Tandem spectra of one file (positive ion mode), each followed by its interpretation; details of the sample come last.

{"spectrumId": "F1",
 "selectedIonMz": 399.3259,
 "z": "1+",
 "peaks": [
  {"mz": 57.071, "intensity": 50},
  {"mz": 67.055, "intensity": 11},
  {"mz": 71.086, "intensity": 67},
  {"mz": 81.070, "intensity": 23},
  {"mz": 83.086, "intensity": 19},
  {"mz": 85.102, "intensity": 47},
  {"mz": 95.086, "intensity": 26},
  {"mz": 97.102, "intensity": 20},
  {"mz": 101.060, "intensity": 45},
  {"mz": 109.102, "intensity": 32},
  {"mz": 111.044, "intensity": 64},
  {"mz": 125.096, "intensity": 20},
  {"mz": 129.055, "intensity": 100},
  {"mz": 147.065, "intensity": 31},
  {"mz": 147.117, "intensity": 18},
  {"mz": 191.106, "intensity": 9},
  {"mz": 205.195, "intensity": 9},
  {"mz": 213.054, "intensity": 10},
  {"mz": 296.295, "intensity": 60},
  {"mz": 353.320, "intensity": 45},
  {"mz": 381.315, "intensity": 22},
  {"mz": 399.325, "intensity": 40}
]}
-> Composition C27H43O2+; not identified further. This scan alone may not settle the call. RT 1030 s.
Peaks: 57.071 = C4H9+ | 67.055 = C5H7+ | 71.086 = C5H11+ | 81.070 = C6H9+ | 83.086 = C6H11+ | 85.102 = C6H13+ | 95.086 = C7H11+ | 97.102 = C7H13+ | 101.060 = C5H9O2+ | 109.102 = C8H13+ | 111.044 = C6H7O2+ | 125.096 = C8H13O+ | 147.117 = C11H15+ | 191.106 = C12H15O2+ | 205.195 = C15H25+ | 353.320 = C26H41+ | 381.315 = C27H41O+ | 399.325 = C27H43O2+ (precursor)

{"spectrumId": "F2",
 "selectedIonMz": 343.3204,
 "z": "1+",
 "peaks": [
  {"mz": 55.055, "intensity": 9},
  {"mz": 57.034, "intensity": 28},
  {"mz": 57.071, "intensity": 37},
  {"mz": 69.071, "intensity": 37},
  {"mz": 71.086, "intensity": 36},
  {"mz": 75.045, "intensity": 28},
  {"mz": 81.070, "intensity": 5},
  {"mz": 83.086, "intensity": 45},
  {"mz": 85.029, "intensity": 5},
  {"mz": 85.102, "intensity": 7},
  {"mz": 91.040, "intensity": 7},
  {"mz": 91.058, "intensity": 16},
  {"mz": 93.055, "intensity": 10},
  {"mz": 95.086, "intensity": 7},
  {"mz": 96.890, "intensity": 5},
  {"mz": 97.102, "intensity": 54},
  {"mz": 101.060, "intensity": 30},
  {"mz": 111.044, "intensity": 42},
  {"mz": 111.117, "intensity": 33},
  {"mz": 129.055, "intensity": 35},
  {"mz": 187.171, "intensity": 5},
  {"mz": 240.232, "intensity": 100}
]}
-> Composition C21H43O3+; not identified further. RT 1030 s.
Peaks: 55.055 = C4H7+ | 57.034 = C3H5O+ | 57.071 = C4H9+ | 69.071 = C5H9+ | 71.086 = C5H11+ | 75.045 = C3H7O2+ | 81.070 = C6H9+ | 83.086 = C6H11+ | 85.029 = C4H5O2+ | 85.102 = C6H13+ | 91.040 = C3H7O3+ | 93.055 = C3H9O3+ | 95.086 = C7H11+ | 97.102 = C7H13+ | 101.060 = C5H9O2+ | 111.117 = C8H15+

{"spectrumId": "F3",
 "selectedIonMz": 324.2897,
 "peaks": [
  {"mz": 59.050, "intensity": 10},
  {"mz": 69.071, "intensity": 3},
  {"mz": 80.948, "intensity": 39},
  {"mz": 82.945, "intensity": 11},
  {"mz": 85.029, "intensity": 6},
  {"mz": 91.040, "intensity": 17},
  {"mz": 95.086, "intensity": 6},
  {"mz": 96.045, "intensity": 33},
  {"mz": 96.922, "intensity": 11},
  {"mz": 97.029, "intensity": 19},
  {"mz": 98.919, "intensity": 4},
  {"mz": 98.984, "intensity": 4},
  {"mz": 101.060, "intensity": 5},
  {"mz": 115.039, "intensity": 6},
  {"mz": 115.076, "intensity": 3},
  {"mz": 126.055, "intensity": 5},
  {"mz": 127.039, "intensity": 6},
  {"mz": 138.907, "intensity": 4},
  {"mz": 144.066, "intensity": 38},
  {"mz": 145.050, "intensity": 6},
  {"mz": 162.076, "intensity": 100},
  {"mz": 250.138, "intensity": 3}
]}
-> Best ion formula, uncertain: C20H38NO2+. This scan alone may not settle the call. Some main peaks are unassigned, so the spectrum may be mixed. RT 1033 s.

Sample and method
Organism listed for the study: Bathymodiolus antarcticus|1684310
Mass spectrometer: Q Exactive
Preparation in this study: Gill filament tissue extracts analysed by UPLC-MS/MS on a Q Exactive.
Material: gill filament
Study: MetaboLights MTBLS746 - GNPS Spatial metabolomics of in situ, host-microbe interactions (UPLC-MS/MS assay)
Keywords: GNPS Metabolomics MetaboLights
